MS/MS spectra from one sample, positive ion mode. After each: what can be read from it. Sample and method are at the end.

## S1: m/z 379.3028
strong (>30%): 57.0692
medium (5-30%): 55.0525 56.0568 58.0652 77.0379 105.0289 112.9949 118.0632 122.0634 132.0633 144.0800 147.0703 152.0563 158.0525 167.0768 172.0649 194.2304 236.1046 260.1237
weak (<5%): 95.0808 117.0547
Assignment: Ion formula probably C20H43O6+. Another ion of the same compound would help confirm this. Observed at 2.4 min.
Peaks: m/z 55.0525 C4H7+; m/z 57.0692 C4H9+; m/z 77.0379 C6H5+; m/z 117.0547 C5H9O3+

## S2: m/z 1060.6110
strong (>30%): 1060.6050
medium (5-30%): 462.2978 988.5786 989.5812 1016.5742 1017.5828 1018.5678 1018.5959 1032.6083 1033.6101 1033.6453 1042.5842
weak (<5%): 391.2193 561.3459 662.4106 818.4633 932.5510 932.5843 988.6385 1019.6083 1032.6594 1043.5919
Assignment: Losses from the precursor: NH3 to 1043.5919, C2H2O to 1018.5959, C3H6 to 1018.5678. Formula: undetermined. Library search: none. Observed at 2.5 min.

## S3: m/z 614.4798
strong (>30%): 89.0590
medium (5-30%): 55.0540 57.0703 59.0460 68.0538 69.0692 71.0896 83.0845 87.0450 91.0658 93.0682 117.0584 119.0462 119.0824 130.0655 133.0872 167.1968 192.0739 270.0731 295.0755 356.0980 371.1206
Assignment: Ion formula probably C31H68NO10+. Observed at 2.7 min.
Structure candidates for C31H64O10 [M+NH4]+, most likely first: CCCCCCCCCCCCCOCCOCCOCCOCCOCCOCCOCCOCCOCCO 37%; none of these 63%
Peaks: m/z 55.0540 C4H7+; m/z 57.0703 C4H9+; m/z 69.0692 C5H9+; m/z 83.0845 C6H11+; m/z 87.0450 C4H7O2+; m/z 89.0590 C4H9O2+; m/z 93.0682 C7H9+

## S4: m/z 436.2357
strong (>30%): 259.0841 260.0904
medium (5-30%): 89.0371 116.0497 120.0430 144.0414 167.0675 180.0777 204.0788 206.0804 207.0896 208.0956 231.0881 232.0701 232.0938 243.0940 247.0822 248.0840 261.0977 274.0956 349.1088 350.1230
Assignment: Fragments with one fitting formula: 116.0497 C8H6N+. Formula: undetermined. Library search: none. Observed at 2.6 min.

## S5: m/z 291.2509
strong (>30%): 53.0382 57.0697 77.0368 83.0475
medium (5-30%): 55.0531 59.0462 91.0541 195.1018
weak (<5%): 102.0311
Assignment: Ion formula probably C16H35O4+. A better scan would help confirm this. Observed at 2.4 min.
Peaks: m/z 53.0382 C4H5+; m/z 55.0531 C4H7+; m/z 57.0697 C4H9+; m/z 77.0368 C6H5+; m/z 83.0475 C5H7O+; m/z 91.0541 C7H7+

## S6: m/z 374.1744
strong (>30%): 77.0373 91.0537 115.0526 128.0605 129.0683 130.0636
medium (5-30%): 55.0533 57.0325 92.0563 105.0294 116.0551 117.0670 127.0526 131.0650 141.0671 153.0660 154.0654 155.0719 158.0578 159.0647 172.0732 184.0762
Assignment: Fragments with one fitting formula: 57.0325 C3H5O+, 55.0533 C4H7+. Formula: undetermined. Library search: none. Observed at 2.3 min.

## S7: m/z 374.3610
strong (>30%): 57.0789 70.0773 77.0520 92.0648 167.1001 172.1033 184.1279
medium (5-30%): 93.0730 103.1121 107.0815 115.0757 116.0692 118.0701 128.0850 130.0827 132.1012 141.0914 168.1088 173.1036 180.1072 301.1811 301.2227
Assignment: Ion formula probably C22H48NO3+. Another ion of the same compound would help confirm this. Much of the strong signal is not assigned to this ion. Observed at 2.6 min.

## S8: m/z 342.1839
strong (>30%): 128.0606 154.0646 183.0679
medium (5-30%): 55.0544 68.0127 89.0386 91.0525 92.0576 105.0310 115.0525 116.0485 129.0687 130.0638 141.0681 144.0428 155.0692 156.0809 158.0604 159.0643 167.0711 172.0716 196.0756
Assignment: Fragments with one fitting formula: 156.0809 C11H10N+, 89.0386 C7H5+, 68.0127 C3H2NO+, 55.0544 C4H7+. Tentative formulas, best first: C16H28N3O3S+ 0.20. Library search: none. Observed at 2.6 min.

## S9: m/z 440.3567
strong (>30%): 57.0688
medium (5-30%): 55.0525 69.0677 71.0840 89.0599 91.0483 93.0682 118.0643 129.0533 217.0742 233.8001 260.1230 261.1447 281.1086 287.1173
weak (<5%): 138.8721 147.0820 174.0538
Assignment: Likely CCCCCCCCCCOCCOCCOCCOCCOCCOCCO or a close isomer (C22H46O7, [M+NH4]+). Observed at 2.4 min.
Structure candidates for C22H46O7 [M+NH4]+, most likely first: CCCCCCCCCCOCCOCCOCCOCCOCCOCCO 70%; none of these 30%
Peaks: m/z 55.0525 C4H7+; m/z 57.0688 C4H9+; m/z 71.0840 C5H11+; m/z 89.0599 C4H9O2+; m/z 93.0682 C7H9+; m/z 129.0533 C6H9O3+

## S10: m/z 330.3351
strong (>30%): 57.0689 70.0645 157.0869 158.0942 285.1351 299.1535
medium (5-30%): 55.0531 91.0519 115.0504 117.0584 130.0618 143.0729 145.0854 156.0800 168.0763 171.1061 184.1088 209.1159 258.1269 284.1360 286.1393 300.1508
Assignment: Ion formula C20H44NO2+; adduct and structure open. A better scan would help confirm this. Much of the strong signal is not assigned to this ion. Observed at 2.5 min.

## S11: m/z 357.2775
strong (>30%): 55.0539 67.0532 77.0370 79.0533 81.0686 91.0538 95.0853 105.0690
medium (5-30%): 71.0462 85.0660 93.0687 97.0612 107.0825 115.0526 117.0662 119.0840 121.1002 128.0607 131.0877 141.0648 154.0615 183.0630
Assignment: Ion formula probably C24H37O2+. Observed at 2.2 min.
Peaks: m/z 55.0539 C4H7+; m/z 67.0532 C5H7+; m/z 77.0370 C6H5+; m/z 79.0533 C6H7+; m/z 81.0686 C6H9+; m/z 85.0660 C5H9O+; m/z 91.0538 C7H7+; m/z 93.0687 C7H9+; m/z 95.0853 C7H11+; m/z 105.0690 C8H9+; m/z 115.0526 C9H7+; m/z 119.0840 C9H11+; m/z 121.1002 C9H13+

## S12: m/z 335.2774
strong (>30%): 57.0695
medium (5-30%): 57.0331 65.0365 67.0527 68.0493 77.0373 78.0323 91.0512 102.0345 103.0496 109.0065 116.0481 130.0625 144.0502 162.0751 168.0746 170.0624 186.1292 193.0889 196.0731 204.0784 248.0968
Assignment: Likely formula C18H38O5 ([M+H]+, ion C18H39O5+). Class: Organooxygen compounds. A better scan would help confirm this. Observed at 2.4 min.
Structure candidates for C18H38O5 [M+H]+, most likely first: 2-[2-[2-(2-decoxyethoxy)ethoxy]ethoxy]ethanol, CCCCCCCCCCOCCOCCOCCOCCO 42%; 2-[2-[2-[2-(3-methylnonoxy)ethoxy]ethoxy]ethoxy]ethanol, CCCCCCC(C)CCOCCOCCOCCOCCO 5%; none of these 53%
Peaks: m/z 57.0331 C3H5O+; m/z 57.0695 C4H9+; m/z 67.0527 C5H7+; m/z 77.0373 C6H5+

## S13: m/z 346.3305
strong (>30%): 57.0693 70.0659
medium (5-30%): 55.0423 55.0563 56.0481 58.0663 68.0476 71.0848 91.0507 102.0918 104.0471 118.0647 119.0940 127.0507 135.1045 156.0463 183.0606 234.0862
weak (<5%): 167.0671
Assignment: Likely formula C20H43NO3 ([M+H]+, ion C20H44NO3+). Observed at 2.2 min.
Structure candidates for C20H43NO3 [M+H]+, most likely first: 2-[2-(2-hydroxyethoxy)ethyl-tetradecylamino]ethanol, CCCCCCCCCCCCCCN(CCO)CCOCCO 44%; 2-[2-hydroxyethyl(2-tetradecoxyethyl)amino]ethanol, CCCCCCCCCCCCCCOCCN(CCO)CCO 25%; none of these 31%
Peaks: m/z 56.0481 C3H6N+; m/z 57.0693 C4H9+; m/z 58.0663 C3H8N+; m/z 70.0659 C4H8N+; m/z 71.0848 C5H11+; m/z 102.0918 C5H12NO+

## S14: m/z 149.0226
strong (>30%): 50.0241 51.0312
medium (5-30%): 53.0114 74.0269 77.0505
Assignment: Ion formula probably C8H5O3+. Much of the strong signal is not assigned to this ion. Observed at 2.6 min.

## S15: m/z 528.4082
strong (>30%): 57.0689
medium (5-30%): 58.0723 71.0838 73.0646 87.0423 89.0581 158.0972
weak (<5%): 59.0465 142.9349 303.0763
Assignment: Tentatively CCCCCCCCCCOCCOCCOCCOCCOCCOCCOCCOCCO or a related isomer (C26H54O9, [M+NH4]+). Class: Organooxygen compounds. Observed at 2.4 min.
Structure candidates for C26H54O9 [M+NH4]+, most likely first: CCCCCCCCCCOCCOCCOCCOCCOCCOCCOCCOCCO 59%; none of these 41%
Peaks: m/z 57.0689 C4H9+; m/z 71.0838 C5H11+; m/z 73.0646 C4H9O+; m/z 87.0423 C4H7O2+; m/z 89.0581 C4H9O2+; m/z 158.0972 C11H12N+

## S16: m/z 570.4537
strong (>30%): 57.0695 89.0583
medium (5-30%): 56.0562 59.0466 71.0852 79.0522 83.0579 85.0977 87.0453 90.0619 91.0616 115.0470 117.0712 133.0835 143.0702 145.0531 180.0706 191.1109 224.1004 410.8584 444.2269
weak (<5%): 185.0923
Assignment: Tentatively CCCCCCCCCCCCOCCCOCCOCCOCCOCCOCCOCCOCCO or a related isomer (C29H60O9, [M+NH4]+). Class: Organooxygen compounds. A better scan would help confirm this. Observed at 2.7 min.
Peaks: m/z 57.0695 C4H9+; m/z 71.0852 C5H11+; m/z 87.0453 C4H7O2+; m/z 89.0583 C4H9O2+; m/z 143.0702 C7H11O3+

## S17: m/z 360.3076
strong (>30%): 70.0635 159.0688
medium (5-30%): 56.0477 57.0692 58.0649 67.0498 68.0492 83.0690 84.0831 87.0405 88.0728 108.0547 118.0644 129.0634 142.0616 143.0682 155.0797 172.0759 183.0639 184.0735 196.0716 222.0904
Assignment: Tentative formulas, best first: C20H42NO4+ 0.53. If C20H42NO4+: main product ions: 143.0682 C7H11O3+, 57.0692 C4H9+. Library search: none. Observed at 2.2 min.

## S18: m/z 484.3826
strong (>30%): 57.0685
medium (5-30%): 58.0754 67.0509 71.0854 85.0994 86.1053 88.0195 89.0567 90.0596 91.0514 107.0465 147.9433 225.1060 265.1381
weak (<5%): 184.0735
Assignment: Tentatively CCCCCCCCCCOCCOCCOCCOCCOCCOCCOCCO or a related isomer (C24H50O8, [M+NH4]+). Class: Organooxygen compounds. A better scan would help confirm this. Observed at 2.4 min.
Structure candidates for C24H50O8 [M+NH4]+, most likely first: CCCCCCCCCCOCCOCCOCCOCCOCCOCCOCCO 54%; CC(C)CCCCCCCOCCOCCOCCOCCOCCOCCOCCO 3%; none of these 43%
Peaks: m/z 57.0685 C4H9+; m/z 71.0854 C5H11+; m/z 85.0994 C6H13+

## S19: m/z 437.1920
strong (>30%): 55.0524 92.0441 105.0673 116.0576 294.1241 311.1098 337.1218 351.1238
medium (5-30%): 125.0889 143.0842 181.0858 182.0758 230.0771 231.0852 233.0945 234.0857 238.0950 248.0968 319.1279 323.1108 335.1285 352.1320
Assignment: Ion formula probably C24H30NaO6+. A better scan would help confirm this. Observed at 2.2 min.

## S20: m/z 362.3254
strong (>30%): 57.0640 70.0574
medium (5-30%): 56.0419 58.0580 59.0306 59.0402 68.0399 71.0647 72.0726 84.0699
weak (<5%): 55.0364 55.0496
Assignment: Ion formula probably C20H44NO4+. A better scan would help confirm this. Much of the strong signal is not assigned to this ion. Observed at 2.0 min.

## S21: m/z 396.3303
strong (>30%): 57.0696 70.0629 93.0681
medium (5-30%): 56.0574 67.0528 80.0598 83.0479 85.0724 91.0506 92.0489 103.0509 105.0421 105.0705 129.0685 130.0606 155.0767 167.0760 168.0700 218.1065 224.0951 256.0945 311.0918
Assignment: Ion formula probably C20H46NO6+. Class: Organooxygen compounds. A better scan would help confirm this. Observed at 2.4 min.
Peaks: m/z 57.0696 C4H9+; m/z 67.0528 C5H7+; m/z 83.0479 C5H7O+; m/z 93.0681 C7H9+; m/z 105.0705 C8H9+; m/z 129.0685 C10H9+

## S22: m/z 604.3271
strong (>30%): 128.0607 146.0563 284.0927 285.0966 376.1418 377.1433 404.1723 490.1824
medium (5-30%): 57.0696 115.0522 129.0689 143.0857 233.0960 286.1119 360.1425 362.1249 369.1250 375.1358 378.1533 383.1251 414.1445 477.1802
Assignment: Fragments with one fitting formula: 143.0857 C11H11+, 57.0696 C4H9+. Formula: undetermined. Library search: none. Observed at 2.7 min.

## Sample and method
Organism or sample type: Antarctic bacteria
Mass spectrometer: Agilent QTOF
Study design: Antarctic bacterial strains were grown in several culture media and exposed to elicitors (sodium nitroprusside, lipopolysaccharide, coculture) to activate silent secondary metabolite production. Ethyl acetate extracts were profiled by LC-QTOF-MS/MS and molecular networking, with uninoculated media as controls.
Sample: medium: CGA
Data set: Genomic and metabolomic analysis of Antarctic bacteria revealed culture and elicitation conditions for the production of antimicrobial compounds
